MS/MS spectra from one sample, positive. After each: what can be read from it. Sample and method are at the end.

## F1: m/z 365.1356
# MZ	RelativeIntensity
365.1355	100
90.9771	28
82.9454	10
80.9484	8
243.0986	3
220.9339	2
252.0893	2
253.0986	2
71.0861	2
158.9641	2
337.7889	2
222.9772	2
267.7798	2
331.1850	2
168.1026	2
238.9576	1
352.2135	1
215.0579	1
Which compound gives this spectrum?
Composition C20H22NaO5+; not identified further. This ion alone may not settle the call. Observed at 333 s.

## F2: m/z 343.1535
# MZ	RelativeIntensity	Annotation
163.0752	100	C10H11O2+ loss of C10H12O3
105.0338	70	C7H5O+
164.0786	10
90.9770	9
80.9483	9
82.9453	5
106.0372	5
Best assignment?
Tentatively Di(propylene glycol) dibenzoate, CC(COCC(C)OC(=O)c1ccccc1)OC(=O)c1ccccc1 (C20H22O5, [M+H]+). Likely class: Benzene and substituted derivatives. (p = 0.60). Observed at 333 s.
Ranked candidates for C20H22O5 [M+H]+: Di(propylene glycol) dibenzoate, CC(COCC(C)OC(=O)c1ccccc1)OC(=O)c1ccccc1, p=0.60; 2-(2-benzoyloxypropoxy)propyl benzoate, CC(COC(=O)c1ccccc1)OCC(C)OC(=O)c1ccccc1, p=0.11; 3-(3-benzoyloxypropoxy)propyl benzoate, O=C(OCCCOCCCOC(=O)c1ccccc1)c1ccccc1, p=0.10; 2-(1-benzoyloxypropan-2-yloxy)propyl benzoate, CC(COC(=O)c1ccccc1)OC(C)COC(=O)c1ccccc1, p=0.09; other, p=0.10

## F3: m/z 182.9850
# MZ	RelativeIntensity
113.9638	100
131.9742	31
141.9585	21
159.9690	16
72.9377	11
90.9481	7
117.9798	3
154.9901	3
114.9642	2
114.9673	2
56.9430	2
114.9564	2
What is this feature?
Reads as inorganic or metal-containing ion. (p = 0.80). Observed at 333 s.

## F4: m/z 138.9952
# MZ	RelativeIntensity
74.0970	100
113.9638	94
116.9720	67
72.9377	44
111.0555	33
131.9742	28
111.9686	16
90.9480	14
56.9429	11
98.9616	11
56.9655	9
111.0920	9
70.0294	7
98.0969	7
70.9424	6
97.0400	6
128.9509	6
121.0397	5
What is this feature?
Reads as inorganic or metal-containing ion. (p = 0.80). Observed at 335 s.

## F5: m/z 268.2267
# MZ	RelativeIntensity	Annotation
123.0805	100	C8H11O+ loss of C8H19NO
85.1016	47	C6H13+ loss of C10H17NO2
90.9771	46
113.0962	34	C7H13O+ loss of C9H17NO
69.0705	34	C5H9+ loss of C11H21NO2
57.0706	31	C4H9+
83.0860	30	C6H11+ loss of C10H19NO2
80.9485	27
251.2002	20	C16H27O2+ loss of NH3
226.2529	18
109.1015	18	C8H13+ loss of C8H17NO2
97.1015	18	C7H13+ loss of C9H17NO2
233.1898	15	C16H25O+ loss of H2O + NH3
151.1116	14	C10H15O+ loss of C6H15NO
85.0652	14	C5H9O+ loss of C11H21NO
121.1014	13	C9H13+ loss of C7H17NO2
81.0704	12	C6H9+ loss of C10H21NO2
132.9872	12
Annotation?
Likely formula C16H26O2 ([M+NH4]+, ion C16H30NO2+). (p = 0.83). Observed at 336 s.

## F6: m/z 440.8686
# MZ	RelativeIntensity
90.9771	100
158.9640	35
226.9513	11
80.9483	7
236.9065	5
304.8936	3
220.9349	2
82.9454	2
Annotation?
Reads as inorganic or metal-containing ion. (p = 0.80). Observed at 336 s.

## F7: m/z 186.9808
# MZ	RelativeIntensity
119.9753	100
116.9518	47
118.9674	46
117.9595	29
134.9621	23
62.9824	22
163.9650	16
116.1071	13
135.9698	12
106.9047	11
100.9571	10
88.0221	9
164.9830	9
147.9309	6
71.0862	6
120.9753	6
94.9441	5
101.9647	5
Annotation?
Reads as inorganic or metal-containing ion. (p = 0.80). Observed at 339 s.

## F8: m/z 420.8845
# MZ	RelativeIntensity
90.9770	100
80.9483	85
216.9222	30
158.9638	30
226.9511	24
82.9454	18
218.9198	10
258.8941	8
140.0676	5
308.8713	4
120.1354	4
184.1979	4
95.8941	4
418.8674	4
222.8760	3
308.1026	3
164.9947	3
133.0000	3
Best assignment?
Reads as inorganic or metal-containing ion. (p = 0.80). Observed at 340 s.

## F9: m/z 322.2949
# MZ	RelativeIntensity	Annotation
89.0601	100
151.0964	70	C6H15O4+ loss of C11H25N
57.0706	50	C4H9+
71.0861	48	C5H11+
85.1016	46	C6H13+
107.0705	43	C4H11O3+
133.0861	34
165.1121	25	C7H17O4+ loss of C10H23N
305.2684	14	C17H37O4+ loss of NH3
107.9670	14
90.9771	11
128.9534	11
83.0861	10	C6H11+
59.0499	10	C3H7O+
97.1013	9	C7H13+
69.0705	8	C5H9+
80.9483	8
305.2472	7
What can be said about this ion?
Tentatively 2-[2-(2-undecoxyethoxy)ethoxy]ethanol, CCCCCCCCCCCOCCOCCOCCO or a related isomer (C17H36O4, [M+NH4]+). Likely class: Organooxygen compounds. (p = 0.70). Observed at 340 s.
Ranked candidates for C17H36O4 [M+NH4]+: 2-[2-(2-undecoxyethoxy)ethoxy]ethanol, CCCCCCCCCCCOCCOCCOCCO, p=0.70; other, p=0.30

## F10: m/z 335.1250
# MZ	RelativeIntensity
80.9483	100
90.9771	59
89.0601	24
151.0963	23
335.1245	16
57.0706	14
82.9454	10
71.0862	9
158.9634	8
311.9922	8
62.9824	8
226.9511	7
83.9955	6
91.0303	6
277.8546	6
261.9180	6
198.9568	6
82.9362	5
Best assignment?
Composition C19H20NaO4+; not identified further. This ion alone may not settle the call. Much of the strong signal is not assigned to this ion. Observed at 341 s.

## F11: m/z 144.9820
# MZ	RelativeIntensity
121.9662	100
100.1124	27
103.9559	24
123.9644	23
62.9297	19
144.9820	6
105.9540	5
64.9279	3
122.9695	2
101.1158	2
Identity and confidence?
Reads as inorganic or metal-containing ion. (p = 0.80). Observed at 341 s.

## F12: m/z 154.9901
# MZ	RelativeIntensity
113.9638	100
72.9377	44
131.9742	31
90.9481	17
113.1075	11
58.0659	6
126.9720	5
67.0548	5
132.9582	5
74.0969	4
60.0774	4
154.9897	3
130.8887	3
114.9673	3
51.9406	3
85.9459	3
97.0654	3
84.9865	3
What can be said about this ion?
Reads as inorganic or metal-containing ion. (p = 0.80). Observed at 342 s.

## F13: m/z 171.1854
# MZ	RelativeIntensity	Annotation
100.1124	100	C6H14N+ loss of C4H9N
89.0713	17
149.9402	13
72.0450	12
128.1433	12	C8H18N+ loss of C2H5N
131.9297	9
101.1157	7
72.0814	4	C4H10N+ loss of C6H13N
148.9769	4
88.9529	4
90.9037	4
171.1855	3	C10H23N2+ precursor
83.0861	3
109.1016	3
142.1464	2
130.0611	2
86.0969	2
55.0550	2
Annotation?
Likely formula C10H22N2 ([M+H]+, ion C10H23N2+). (p = 0.89). Observed at 342 s.

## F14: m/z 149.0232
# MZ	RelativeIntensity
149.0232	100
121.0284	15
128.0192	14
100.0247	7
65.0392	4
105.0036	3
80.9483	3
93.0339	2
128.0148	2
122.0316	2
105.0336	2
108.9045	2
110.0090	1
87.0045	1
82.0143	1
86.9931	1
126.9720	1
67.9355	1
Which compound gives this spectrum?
Composition C8H5O3+; not identified further. May be an in-source fragment. Observed at 342 s.

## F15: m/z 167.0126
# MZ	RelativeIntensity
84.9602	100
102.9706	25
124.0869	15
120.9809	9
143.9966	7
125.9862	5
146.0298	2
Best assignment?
Reads as calcium adduct ion (CaC5H7N2O2+). (p = 0.89). Observed at 343 s.

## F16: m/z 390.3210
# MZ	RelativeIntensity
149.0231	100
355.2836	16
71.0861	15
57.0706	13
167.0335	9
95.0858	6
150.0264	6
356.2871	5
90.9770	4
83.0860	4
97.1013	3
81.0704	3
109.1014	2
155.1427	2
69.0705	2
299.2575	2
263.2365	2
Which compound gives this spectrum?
Composition C21H44NO5+; not identified further. Observed at 343 s.

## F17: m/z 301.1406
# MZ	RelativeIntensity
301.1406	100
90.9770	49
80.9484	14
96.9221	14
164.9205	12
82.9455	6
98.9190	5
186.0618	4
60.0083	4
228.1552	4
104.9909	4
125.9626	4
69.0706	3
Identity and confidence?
Ion formula probably C16H22NaO4+. This scan alone may not settle the call. Observed at 343 s.

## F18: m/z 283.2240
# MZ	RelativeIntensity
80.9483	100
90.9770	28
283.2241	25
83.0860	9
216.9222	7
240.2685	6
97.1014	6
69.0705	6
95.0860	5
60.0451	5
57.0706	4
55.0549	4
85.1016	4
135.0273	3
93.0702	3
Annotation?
Ion formula probably C15H32NaO3+. This ion alone may not settle the call. Much of the strong signal is not assigned to this ion. Observed at 344 s.

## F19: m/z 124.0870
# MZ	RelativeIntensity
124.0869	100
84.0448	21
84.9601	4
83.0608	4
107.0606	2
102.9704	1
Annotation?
Ion formula probably C6H10N3+. Observed at 346 s.

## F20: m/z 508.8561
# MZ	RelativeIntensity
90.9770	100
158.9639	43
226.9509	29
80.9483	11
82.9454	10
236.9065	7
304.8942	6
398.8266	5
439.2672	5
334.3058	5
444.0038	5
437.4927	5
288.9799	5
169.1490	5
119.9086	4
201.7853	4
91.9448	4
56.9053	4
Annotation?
Reads as inorganic or metal-containing ion. (p = 0.80). Observed at 347 s.

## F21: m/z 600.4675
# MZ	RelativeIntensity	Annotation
89.0601	100	C4H9O2+
133.0858	67	C6H13O3+
177.1120	12	C8H17O4+
415.2534	10	C18H39O10+ loss of C12H27N
87.0444	8	C4H7O2+
90.0634	6
134.0896	6
416.2567	4
539.8947	4
536.4319	4
283.1749	4
371.2271	4
142.1384	4
59.0500	3
425.1237	3
283.8445	3
577.3654	3
352.3419	3
Identity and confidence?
[M+NH4]+ of C30H62O10; probably Polidocanol, CCCCCCCCCCCCOCCOCCOCCOCCOCCOCCOCCOCCOCCO or a near isomer. Likely class: Organooxygen compounds. (p = 0.80). Observed at 349 s.
Ranked candidates for C30H62O10 [M+NH4]+: Polidocanol, CCCCCCCCCCCCOCCOCCOCCOCCOCCOCCOCCOCCOCCO, p=0.80; other, p=0.20

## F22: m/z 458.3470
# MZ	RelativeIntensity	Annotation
89.0601	100
315.1797	73	C16H27O6+ loss of C9H21N
121.0647	69	C8H9O+
133.0856	60
165.0908	59	C10H13O2+
71.0862	35	C5H11+
90.9771	31
128.9535	26
85.1017	25	C6H13+
291.2311	21
209.1172	17	C12H17O3+
107.9671	16
247.2053	16	C17H27O+
316.1831	15
80.9484	14
57.0707	14	C4H9+
119.0857	14	C9H11+
441.3203	14	C25H45O6+ loss of NH3
What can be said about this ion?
Tentatively CCCCCCCCCc1ccc(OCCOCCOCCOCCOCCO)cc1 or a related isomer (C25H44O6, [M+NH4]+). (p = 0.51). Observed at 349 s.
Ranked candidates for C25H44O6 [M+NH4]+: CCCCCCCCCc1ccc(OCCOCCOCCOCCOCCO)cc1, p=0.17; CCCCCCC(C)(C)c1ccc(OCCOCCOCCOCCOCCO)cc1, p=0.13; other, p=0.70

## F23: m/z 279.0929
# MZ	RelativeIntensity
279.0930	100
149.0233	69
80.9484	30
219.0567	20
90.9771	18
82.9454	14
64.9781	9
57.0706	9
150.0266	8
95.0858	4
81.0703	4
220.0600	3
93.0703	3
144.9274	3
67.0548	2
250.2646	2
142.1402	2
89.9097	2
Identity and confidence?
Composition C18H16OP+; not identified further. Much of the strong signal is not assigned to this ion. Observed at 349 s.

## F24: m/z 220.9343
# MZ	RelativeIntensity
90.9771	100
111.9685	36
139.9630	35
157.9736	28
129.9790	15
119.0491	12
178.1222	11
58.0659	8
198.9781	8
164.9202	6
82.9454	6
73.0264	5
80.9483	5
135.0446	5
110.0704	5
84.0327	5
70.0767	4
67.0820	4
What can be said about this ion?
Reads as inorganic or metal-containing ion. (p = 0.80). Observed at 349 s.

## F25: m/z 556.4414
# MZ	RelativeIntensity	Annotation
89.0602	100	C4H9O2+
133.0858	64	C6H13O3+
371.2269	18	C16H35O9+ loss of C12H27N
177.1120	16	C8H17O4+
90.9770	10
226.9509	9
80.9483	7
216.9222	7
158.9640	5
90.0636	4
134.0893	4
283.1748	3
87.0445	3
372.2300	2
221.1380	2
107.0706	2
Identity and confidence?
[M+NH4]+ of C28H58O9; probably Octaethylene glycol monododecyl ether, CCCCCCCCCCCCOCCOCCOCCOCCOCCOCCOCCOCCO or a near isomer. Likely class: Organooxygen compounds. (p = 0.72). Observed at 350 s.
Ranked candidates for C28H58O9 [M+NH4]+: Octaethylene glycol monododecyl ether, CCCCCCCCCCCCOCCOCCOCCOCCOCCOCCOCCOCCO, p=0.72; other, p=0.28

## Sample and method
Organism or sample type: Homo sapiens
Instrument: Q Exactive
Material: blood plasma
Project: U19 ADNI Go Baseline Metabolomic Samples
